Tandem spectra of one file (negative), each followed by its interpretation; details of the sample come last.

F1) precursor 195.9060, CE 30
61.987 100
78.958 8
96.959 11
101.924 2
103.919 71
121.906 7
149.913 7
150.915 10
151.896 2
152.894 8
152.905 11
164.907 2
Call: Likely inorganic or metal-containing ion. Confidence 0.80. The spectrum may be mixed. Eluted at 253 s.

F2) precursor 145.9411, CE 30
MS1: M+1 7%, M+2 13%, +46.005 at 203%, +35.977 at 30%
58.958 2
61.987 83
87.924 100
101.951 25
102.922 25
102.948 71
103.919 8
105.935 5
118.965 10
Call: Likely inorganic or metal-containing ion. Confidence 0.80. Eluted at 254 s.

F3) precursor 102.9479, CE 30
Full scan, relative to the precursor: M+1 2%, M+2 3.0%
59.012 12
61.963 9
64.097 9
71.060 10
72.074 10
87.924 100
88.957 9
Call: Likely inorganic or metal-containing ion. A better scan would help confirm this. Confidence 0.75. Eluted at 252 s.

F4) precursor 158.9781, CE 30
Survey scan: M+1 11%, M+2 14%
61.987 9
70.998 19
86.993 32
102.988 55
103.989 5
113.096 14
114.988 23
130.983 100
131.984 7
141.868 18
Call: Losses from the precursor: CO to 130.983, CO2 to 114.988. Eluted at 256 s.

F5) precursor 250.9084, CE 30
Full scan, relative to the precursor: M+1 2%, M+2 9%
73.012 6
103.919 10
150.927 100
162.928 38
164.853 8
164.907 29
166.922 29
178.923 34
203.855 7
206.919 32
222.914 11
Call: Likely inorganic or metal-containing ion. Confidence 0.80. Eluted at 259 s.

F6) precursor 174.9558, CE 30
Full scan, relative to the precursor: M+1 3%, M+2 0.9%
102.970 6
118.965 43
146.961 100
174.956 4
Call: Likely inorganic or metal-containing ion. Confidence 0.80. Eluted at 261 s.

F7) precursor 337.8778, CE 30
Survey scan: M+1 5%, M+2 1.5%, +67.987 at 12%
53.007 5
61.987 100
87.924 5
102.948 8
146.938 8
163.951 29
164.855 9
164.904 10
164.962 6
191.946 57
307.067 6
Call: Likely inorganic or metal-containing ion. Confidence 0.80. Eluted at 259 s.

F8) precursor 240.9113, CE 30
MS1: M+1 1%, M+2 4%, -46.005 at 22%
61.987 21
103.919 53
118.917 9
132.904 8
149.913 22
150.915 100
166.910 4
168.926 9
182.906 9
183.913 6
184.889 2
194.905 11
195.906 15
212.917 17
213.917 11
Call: Likely inorganic or metal-containing ion. Confidence 0.80. Eluted at 254 s.

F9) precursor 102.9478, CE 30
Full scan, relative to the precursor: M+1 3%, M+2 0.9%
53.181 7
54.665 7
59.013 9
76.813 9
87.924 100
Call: Likely inorganic or metal-containing ion. A better scan would help confirm this. Confidence 0.78. Eluted at 260 s.

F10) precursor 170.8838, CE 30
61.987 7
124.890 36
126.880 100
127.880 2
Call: Likely inorganic or metal-containing ion. Confidence 0.80. The spectrum may be mixed. Eluted at 259 s.

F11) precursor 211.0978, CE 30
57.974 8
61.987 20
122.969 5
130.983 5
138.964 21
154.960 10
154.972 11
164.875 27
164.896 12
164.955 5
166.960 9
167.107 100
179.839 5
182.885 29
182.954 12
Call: Composition C11H15O4-; not identified further. Some main peaks are unassigned, so the spectrum may be mixed. The spectrum may be mixed. Eluted at 256 s.

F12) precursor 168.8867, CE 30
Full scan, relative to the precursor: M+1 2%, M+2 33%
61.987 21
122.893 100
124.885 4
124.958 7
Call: Likely inorganic or metal-containing ion. Confidence 0.80. Eluted at 257 s.

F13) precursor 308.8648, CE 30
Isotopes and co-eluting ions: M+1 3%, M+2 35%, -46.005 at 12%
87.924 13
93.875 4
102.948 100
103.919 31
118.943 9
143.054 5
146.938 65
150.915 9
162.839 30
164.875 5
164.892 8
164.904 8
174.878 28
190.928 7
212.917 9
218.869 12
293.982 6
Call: Likely inorganic or metal-containing ion. Confidence 0.80. Eluted at 257 s.

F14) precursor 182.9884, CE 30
57.974 5
68.995 60 CF3-
94.916 25
112.985 100 C2F3O2- (CHF3 lost)
123.008 6
138.906 10
138.964 11
153.006 5
154.959 6
Call: Composition C3HF6O2-; not identified further. A better scan would help confirm this. Confidence 0.91. The spectrum may be mixed. Eluted at 259 s.

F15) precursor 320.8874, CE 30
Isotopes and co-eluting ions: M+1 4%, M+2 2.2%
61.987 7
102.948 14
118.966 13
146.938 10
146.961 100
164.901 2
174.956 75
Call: Likely inorganic or metal-containing ion. Confidence 0.80. Eluted at 255 s.

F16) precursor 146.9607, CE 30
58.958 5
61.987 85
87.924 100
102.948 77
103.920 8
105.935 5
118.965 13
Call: Likely inorganic or metal-containing ion. Confidence 0.80. The spectrum may be mixed. Eluted at 256 s.

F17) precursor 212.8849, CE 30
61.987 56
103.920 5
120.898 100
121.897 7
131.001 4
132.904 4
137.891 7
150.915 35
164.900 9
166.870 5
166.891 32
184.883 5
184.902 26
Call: Likely inorganic or metal-containing ion. Confidence 0.80. Eluted at 254 s.

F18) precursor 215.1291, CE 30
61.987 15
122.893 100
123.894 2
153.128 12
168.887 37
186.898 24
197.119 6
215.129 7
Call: Ion formula probably C11H19O4-. Some main peaks are unassigned, so the spectrum may be mixed. The spectrum may be mixed. Eluted at 254 s.

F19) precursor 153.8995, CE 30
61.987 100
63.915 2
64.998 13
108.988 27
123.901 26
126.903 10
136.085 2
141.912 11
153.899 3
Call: Likely inorganic or metal-containing ion. Confidence 0.80. Eluted at 253 s.

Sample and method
Species: Homo sapiens
Mass spectrometer: Thermo Q Exactive Orbitrap
Treatment: normoxia (control)
Material: cultured cells
Strain: T24 bladder cancer cell line
Time: 24 h
Method: negative mode, reversed phase
Sample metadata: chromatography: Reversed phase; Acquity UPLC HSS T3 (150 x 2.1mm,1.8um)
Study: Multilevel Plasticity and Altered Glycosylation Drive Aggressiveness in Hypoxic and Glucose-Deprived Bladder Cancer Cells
